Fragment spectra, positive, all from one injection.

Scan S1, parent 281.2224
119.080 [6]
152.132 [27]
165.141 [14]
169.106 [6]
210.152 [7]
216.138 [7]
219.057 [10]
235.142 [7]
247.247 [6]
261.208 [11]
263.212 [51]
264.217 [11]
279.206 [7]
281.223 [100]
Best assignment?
No formula scored well. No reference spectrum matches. Eluted at 3.1 min.

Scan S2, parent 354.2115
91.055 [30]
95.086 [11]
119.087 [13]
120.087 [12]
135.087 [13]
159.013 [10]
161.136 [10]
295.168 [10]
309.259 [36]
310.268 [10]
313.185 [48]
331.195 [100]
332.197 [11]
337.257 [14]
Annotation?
By mass alone: 119.087 C9H11+, 95.086 C7H11+, 91.055 C7H7+. No formula scored well. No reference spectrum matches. Eluted at 3.8 min.

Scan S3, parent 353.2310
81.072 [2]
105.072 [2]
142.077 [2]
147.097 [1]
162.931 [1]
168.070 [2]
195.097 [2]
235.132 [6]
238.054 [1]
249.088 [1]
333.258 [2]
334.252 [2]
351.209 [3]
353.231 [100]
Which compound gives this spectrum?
No formula scored well. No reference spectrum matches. Eluted at 3.1 min.

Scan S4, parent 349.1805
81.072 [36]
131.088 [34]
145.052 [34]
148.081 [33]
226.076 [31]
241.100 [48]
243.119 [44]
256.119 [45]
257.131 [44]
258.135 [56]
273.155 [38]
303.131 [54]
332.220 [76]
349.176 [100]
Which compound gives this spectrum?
By mass alone: 145.052 C7H5N4+. No formula scored well. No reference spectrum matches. Eluted at 2.9 min.

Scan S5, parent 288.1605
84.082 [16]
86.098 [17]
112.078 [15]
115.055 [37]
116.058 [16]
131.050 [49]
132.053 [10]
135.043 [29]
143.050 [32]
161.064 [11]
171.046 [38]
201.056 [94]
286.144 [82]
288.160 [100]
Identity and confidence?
C17H22NO3+; most likely C17H21NO3 as [M+H]+. No structure assigned. Likely class: Benzodioxoles. A better scan would help confirm this. Eluted at 3.8 min.
Fragment ions: 84.082: C5H10N+ | 115.055: C9H7+ | 131.050: C9H7O+ | 143.050: C10H7O+ | 171.046: C11H7O2+ | 201.056: C12H9O3+ loss of C5H13N | 288.160: precursor
Chance of each structure for C17H21NO3 [M+H]+: 5-(1,3-benzodioxol-5-yl)-1-piperidin-1-ylpent-4-en-1-one, O=C(CCC=Cc1ccc2c(c1)OCO2)N1CCCCC1 (in silico): 14% | not listed: 86%

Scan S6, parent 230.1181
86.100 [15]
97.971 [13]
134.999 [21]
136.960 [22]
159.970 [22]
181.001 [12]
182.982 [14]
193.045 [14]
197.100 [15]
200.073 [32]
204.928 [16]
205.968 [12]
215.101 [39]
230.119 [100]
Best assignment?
Ion formula probably C14H16NO2+. This spectrum alone may not be enough to confirm it. Much of the strong signal is not assigned to this ion. Eluted at 1.0 min.

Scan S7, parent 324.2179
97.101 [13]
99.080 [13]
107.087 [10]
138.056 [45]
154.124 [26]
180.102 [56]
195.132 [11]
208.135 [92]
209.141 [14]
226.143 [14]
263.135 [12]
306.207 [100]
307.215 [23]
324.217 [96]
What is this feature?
By mass alone: 154.124 C9H16NO+, 138.056 C7H8NO2+, 107.087 C8H11+. No formula scored well. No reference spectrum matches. Eluted at 3.5 min.

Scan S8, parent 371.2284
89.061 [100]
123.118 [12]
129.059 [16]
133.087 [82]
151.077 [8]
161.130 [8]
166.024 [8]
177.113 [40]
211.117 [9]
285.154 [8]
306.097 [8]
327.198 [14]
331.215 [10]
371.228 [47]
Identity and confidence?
Ion formula probably C16H35O9+. Eluted at 2.3 min.
Fragment ions: 89.061: C4H9O2+ | 123.118: C9H15+ | 133.087: C6H13O3+ | 151.077: C9H11O2+ | 177.113: C8H17O4+ | 371.228: precursor

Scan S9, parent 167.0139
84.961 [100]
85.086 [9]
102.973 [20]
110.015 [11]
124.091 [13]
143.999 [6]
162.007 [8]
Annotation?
Reads as calcium adduct ion (CaC5H7N2O2+). Eluted at 1.9 min.

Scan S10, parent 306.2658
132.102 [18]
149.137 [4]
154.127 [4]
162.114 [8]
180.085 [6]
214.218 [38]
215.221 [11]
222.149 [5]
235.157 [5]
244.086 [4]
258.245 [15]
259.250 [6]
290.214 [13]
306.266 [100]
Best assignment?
Ion formula probably C16H36NO4+. A better scan would help confirm this. Eluted at 3.5 min.

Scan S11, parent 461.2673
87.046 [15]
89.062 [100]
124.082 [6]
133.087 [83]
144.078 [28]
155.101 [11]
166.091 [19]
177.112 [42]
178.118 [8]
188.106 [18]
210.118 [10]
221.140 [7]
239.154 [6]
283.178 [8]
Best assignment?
By mass alone: 144.078 C5H10N3O2+, 133.087 C6H13O3+. No formula scored well. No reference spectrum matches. Eluted at 2.7 min.

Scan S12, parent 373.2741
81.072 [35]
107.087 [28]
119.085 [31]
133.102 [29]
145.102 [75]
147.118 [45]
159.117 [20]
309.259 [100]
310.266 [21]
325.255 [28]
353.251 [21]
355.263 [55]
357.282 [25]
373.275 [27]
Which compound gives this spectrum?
Ion formula probably C24H37O3+. Eluted at 3.8 min.
Fragment ions: 133.102: C10H13+ | 145.102: C11H13+ | 147.118: C11H15+ | 159.117: C12H15+ | 309.259: C23H33+ loss of CH2O2 + H2O | 325.255: C23H33O+ loss of CH4O2 | 373.275: precursor

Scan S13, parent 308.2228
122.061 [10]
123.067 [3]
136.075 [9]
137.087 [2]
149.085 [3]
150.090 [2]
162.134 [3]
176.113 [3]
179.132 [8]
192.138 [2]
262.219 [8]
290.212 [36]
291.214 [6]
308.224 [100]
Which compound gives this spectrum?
Precursor loses H2O to 290.212, CH2O2 to 262.219. By mass alone: 122.061 C7H8NO+. No formula scored well. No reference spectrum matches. Eluted at 3.1 min.

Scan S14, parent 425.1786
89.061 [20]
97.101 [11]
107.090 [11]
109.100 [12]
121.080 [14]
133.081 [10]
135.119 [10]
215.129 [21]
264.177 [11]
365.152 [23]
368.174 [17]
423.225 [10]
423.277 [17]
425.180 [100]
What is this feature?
Ion formula probably C19H30NaO9+. A better scan would help confirm this. Eluted at 3.0 min.

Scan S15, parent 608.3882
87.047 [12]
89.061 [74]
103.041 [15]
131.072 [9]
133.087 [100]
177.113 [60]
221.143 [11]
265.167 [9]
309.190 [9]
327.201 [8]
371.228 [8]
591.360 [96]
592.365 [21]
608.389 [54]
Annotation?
Likely HO-PEG13-OH, OCCOCCOCCOCCOCCOCCOCCOCCOCCOCCOCCOCCOCCO (C26H54O14, [M+NH4]+). Likely class: Organooxygen compounds. Eluted at 2.6 min.
Fragment ions: 89.061: C4H9O2+ (piece *CCOCCO) | 103.041: C4H7O3+ | 133.087: C6H13O3+ (piece *CCOCCOCCO) | 177.113: C8H17O4+ (piece *CCOCCOCCOCCO) | 221.143: C13H19NO2+• | 265.167: C12H25O6+ (piece *CCOCCOCCOCCOCCOCCO) | 608.389: precursor
Chance of each structure for C26H54O14 [M+NH4]+: HO-PEG13-OH, OCCOCCOCCOCCOCCOCCOCCOCCOCCOCCOCCOCCOCCO: 86% | not listed: 14%

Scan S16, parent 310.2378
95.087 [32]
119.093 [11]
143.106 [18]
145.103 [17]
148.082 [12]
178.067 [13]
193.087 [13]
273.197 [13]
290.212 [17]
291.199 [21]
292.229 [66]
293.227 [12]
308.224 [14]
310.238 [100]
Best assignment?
Precursor loses H2O to 292.229. By mass alone: 95.087 C7H11+. No formula scored well. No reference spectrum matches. Eluted at 3.0 min.

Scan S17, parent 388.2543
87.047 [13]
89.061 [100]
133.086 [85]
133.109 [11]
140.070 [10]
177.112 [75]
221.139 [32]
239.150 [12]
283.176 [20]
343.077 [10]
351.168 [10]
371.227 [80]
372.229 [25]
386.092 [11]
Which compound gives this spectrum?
Likely Octaethylene glycol, OCCOCCOCCOCCOCCOCCOCCOCCO (C16H34O9, [M+NH4]+). Eluted at 2.3 min.

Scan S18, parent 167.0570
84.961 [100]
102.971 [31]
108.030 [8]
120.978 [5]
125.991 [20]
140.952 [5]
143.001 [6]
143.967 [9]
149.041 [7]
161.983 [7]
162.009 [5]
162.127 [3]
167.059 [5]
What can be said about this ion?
Ion formula probably C6H7N4O2+. This spectrum alone may not be enough to confirm it. Much of the strong signal is not assigned to this ion. Eluted at 1.9 min.

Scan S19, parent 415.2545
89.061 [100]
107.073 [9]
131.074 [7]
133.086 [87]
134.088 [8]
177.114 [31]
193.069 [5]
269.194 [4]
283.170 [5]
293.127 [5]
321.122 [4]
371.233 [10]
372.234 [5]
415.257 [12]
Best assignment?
Likely Nonaethylene glycol, OCCOCCOCCOCCOCCOCCOCCOCCOCCO (C18H38O10, [M+H]+). Likely class: Organooxygen compounds. A better scan would help confirm this. Eluted at 2.3 min.
Fragment ions: 89.061: C4H9O2+ (piece *CCOCCO) | 133.086: C6H13O3+ (piece *CCOCCOCCO) | 177.114: C8H17O4+ (piece *CCOCCOCCOCCO) | 415.257: precursor
Chance of each structure for C18H38O10 [M+H]+: Nonaethylene glycol, OCCOCCOCCOCCOCCOCCOCCOCCOCCO: 87% | not listed: 13%

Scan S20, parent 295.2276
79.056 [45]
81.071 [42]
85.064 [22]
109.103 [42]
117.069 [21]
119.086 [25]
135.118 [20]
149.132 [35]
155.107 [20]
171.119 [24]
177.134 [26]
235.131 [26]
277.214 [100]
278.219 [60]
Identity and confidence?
The ion is C18H31O3+. Eluted at 3.4 min.

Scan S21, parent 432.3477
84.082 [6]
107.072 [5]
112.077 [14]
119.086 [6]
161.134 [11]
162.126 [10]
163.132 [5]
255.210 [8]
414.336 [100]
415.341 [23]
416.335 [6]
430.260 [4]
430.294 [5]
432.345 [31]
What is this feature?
The ion is C27H46NO3+. A better scan would help confirm this. Eluted at 3.4 min.

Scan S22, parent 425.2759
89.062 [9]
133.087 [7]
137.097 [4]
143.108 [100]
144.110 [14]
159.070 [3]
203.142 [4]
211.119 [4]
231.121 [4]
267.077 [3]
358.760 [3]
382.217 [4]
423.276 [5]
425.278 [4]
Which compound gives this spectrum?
By mass alone: 143.108 C8H15O2+, 133.087 C6H13O3+. Candidate ion formulas, none certain: C20H41O9+ (34% of fragment height). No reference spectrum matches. Eluted at 3.1 min.

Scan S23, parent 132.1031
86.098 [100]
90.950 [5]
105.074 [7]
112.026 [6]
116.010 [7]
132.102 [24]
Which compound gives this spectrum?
Precursor loses CH2O2 to 86.098. By mass alone: 86.098 C5H12N+. No formula scored well. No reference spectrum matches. Eluted at 0.6 min.

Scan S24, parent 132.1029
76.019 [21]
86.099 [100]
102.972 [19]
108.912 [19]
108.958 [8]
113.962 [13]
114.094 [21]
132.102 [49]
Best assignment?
Ion formula probably C6H14NO2+. A better scan would help confirm this. Eluted at 0.9 min.

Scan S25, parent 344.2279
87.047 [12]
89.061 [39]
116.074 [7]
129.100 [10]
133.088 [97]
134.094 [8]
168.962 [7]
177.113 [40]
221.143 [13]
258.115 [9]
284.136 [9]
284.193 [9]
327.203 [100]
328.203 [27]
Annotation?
The ion is C14H34NO8+. A better scan would help confirm this. Eluted at 2.2 min.

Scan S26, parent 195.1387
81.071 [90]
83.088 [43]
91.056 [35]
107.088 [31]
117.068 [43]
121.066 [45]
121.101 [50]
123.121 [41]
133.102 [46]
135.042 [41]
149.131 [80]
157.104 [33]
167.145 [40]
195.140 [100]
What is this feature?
The ion is C12H19O2+. Possibly formed in the source. Eluted at 3.1 min.

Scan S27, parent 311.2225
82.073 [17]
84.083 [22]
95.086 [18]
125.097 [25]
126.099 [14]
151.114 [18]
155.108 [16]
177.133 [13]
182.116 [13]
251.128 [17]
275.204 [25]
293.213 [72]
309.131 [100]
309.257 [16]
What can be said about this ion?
C18H31O4+; most likely C18H30O4 as [M+H]+. No structure assigned. Eluted at 3.3 min.

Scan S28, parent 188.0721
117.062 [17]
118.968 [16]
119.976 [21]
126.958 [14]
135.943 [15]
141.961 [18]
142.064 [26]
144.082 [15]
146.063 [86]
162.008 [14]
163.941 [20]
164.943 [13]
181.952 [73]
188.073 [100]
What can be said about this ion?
Precursor loses C2H2O to 146.063, CO2 to 144.082. By mass alone: 144.082 C10H10N+. No formula scored well. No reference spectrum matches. Eluted at 1.2 min.

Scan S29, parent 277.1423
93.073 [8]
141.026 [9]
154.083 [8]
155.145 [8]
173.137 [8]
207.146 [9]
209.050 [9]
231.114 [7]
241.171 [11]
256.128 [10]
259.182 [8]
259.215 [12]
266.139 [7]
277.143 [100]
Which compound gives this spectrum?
The ion is C14H22NaO4+. Another ion of the same compound would help confirm this. Eluted at 3.3 min.

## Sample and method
Source: Homo sapiens
Acquired on: maXis
Treatment: diet with fewer than 10 types of plants
Method: maXis QTOF LC-MS
Project: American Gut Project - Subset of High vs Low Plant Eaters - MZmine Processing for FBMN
